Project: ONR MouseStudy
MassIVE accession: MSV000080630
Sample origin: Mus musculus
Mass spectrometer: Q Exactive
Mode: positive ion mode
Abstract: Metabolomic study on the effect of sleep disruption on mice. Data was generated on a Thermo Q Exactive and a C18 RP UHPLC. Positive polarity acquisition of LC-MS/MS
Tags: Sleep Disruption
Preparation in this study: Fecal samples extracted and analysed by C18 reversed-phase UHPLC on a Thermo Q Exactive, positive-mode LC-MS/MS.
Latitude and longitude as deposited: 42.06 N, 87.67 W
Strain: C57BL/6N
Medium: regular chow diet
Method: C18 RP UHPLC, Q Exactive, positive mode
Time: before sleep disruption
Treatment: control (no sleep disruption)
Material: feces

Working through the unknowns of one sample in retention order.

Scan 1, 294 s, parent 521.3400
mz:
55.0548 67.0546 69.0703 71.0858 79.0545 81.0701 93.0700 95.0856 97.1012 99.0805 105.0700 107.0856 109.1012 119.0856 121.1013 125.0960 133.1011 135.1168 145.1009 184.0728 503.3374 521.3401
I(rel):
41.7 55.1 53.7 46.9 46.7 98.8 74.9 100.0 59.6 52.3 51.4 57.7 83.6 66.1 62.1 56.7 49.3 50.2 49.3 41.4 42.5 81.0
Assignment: Low-mass fragments fit 145.1009 C11H13+, 135.1168 C10H15+, 119.0856 C9H11+, 109.1012 C8H13+, 107.0856 C8H11+, 105.0700 C8H9+, 97.1012 C7H13+, 95.0856 C7H11+, 93.0700 C7H9+, 81.0701 C6H9+, 79.0545 C6H7+, 71.0858 C5H11+, 69.0703 C5H9+, 67.0546 C5H7+, 55.0548 C4H7+. Tentative formulas, best first: C29H49N2O4S+ (96% of fragment height).

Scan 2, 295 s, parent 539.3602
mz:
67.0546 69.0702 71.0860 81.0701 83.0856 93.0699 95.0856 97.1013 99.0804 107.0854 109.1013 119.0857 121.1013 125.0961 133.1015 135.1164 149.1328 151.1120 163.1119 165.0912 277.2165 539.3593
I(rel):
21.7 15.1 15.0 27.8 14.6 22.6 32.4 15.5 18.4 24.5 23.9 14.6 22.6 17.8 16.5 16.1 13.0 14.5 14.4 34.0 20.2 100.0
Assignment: Ion formula probably C30H51O8+. Another ion of the same compound would help confirm this. Confidence 0.55.
Assigned peaks: 67.0546: C5H7+; 69.0702: C5H9+; 71.0860: C5H11+; 81.0701: C6H9+; 83.0856: C6H11+; 93.0699: C7H9+; 95.0856: C7H11+; 97.1013: C7H13+; 99.0804: C6H11O+; 107.0854: C8H11+; 109.1013: C8H13+; 119.0857: C9H11+; 125.0961: C8H13O+; 135.1164: C10H15+; 149.1328: C11H17+; 151.1120: C10H15O+; 163.1119: C11H15O+; 165.0912: C10H13O2+; 277.2165: C18H29O2+; 539.3593: precursor

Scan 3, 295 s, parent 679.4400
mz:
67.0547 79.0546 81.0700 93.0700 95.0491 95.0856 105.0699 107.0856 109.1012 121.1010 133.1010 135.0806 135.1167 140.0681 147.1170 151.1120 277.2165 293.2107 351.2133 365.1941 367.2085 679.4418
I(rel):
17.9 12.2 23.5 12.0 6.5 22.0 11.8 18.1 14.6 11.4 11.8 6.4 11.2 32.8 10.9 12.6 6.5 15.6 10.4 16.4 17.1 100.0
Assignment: Low-mass fragments fit 147.1170 C11H15+, 135.1167 C10H15+, 109.1012 C8H13+, 107.0856 C8H11+, 105.0699 C8H9+, 95.0856 C7H11+, 93.0700 C7H9+, 81.0700 C6H9+, 79.0546 C6H7+, 67.0547 C5H7+.

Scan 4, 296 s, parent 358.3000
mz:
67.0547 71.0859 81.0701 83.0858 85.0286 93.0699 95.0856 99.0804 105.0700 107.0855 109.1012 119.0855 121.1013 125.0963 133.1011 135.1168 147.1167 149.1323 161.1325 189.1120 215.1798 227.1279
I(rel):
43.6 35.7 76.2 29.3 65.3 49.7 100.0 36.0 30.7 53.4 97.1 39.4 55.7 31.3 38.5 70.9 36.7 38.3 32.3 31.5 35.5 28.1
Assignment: Low-mass fragments fit 149.1323 C11H17+, 147.1167 C11H15+, 135.1168 C10H15+, 119.0855 C9H11+, 109.1012 C8H13+, 107.0855 C8H11+, 105.0700 C8H9+, 95.0856 C7H11+, 93.0699 C7H9+, 85.0286 C4H5O2+, 83.0858 C6H11+, 81.0701 C6H9+, 71.0859 C5H11+, 67.0547 C5H7+.

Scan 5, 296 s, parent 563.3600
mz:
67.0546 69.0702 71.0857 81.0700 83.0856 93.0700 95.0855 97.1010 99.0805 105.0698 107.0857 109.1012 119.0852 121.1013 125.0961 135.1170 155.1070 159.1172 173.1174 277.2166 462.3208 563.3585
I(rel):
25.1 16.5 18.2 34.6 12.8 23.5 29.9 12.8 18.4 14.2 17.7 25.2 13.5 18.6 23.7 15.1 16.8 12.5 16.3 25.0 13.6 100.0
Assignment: Tentative formulas, best first: C32H51O8+ (100% of fragment height). Assuming C32H51O8+: main product ions: 277.2166 C18H29O2+, 173.1174 C9H17O3+, 159.1172 C12H15+, 155.1070 C9H15O2+, 135.1170 C10H15+, 125.0961 C8H13O+, 119.0852 C9H11+, 109.1012 C8H13+, 107.0857 C8H11+, 105.0698 C8H9+, 99.0805 C6H11O+, 97.1010 C7H13+, 95.0855 C7H11+, 93.0700 C7H9+, 83.0856 C6H11+, 81.0700 C6H9+, 71.0857 C5H11+, 69.0702 C5H9+, 67.0546 C5H7+.

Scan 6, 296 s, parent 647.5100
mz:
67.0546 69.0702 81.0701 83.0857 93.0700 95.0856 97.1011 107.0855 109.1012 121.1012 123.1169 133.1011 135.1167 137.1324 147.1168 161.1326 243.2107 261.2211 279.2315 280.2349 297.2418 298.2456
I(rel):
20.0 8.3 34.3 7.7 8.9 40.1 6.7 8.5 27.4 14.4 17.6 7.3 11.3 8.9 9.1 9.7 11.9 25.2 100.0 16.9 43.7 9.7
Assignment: Tentative formulas, best first: C36H71O9+ (92% of fragment height). Top candidate: [M+H]+ of C36H70O9. Assuming C36H71O9+: fragment formulas: 297.2418 C18H33O3+, 279.2315 C18H31O2+, 261.2211 C18H29O+, 243.2107 C18H27+, 161.1326 C12H17+, 147.1168 C11H15+, 137.1324 C10H17+, 135.1167 C10H15+, 123.1169 C9H15+, 109.1012 C8H13+, 107.0855 C8H11+, 97.1011 C7H13+, 95.0856 C7H11+, 93.0700 C7H9+, 83.0857 C6H11+, 81.0701 C6H9+, 69.0702 C5H9+, 67.0546 C5H7+.

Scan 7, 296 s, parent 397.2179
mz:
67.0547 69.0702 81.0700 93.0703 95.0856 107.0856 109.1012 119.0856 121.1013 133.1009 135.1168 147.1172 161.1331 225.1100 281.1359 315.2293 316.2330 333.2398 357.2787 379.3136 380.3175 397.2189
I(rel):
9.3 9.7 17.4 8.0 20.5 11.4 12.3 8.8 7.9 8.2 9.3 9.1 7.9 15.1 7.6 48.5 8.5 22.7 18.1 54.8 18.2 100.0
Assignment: Low-mass fragments fit 161.1331 C12H17+, 147.1172 C11H15+, 135.1168 C10H15+, 119.0856 C9H11+, 109.1012 C8H13+, 107.0856 C8H11+, 95.0856 C7H11+, 93.0703 C7H9+, 81.0700 C6H9+, 69.0702 C5H9+, 67.0547 C5H7+.

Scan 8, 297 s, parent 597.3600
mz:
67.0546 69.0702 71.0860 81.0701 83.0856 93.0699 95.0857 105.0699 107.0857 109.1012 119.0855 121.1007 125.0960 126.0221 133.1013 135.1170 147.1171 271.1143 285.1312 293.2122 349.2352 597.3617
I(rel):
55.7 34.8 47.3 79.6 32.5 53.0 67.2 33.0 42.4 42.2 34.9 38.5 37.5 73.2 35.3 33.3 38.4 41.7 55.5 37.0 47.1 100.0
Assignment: Low-mass fragments fit 147.1171 C11H15+, 135.1170 C10H15+, 119.0855 C9H11+, 109.1012 C8H13+, 107.0857 C8H11+, 105.0699 C8H9+, 95.0857 C7H11+, 93.0699 C7H9+, 83.0856 C6H11+, 81.0701 C6H9+, 71.0860 C5H11+, 69.0702 C5H9+, 67.0546 C5H7+.
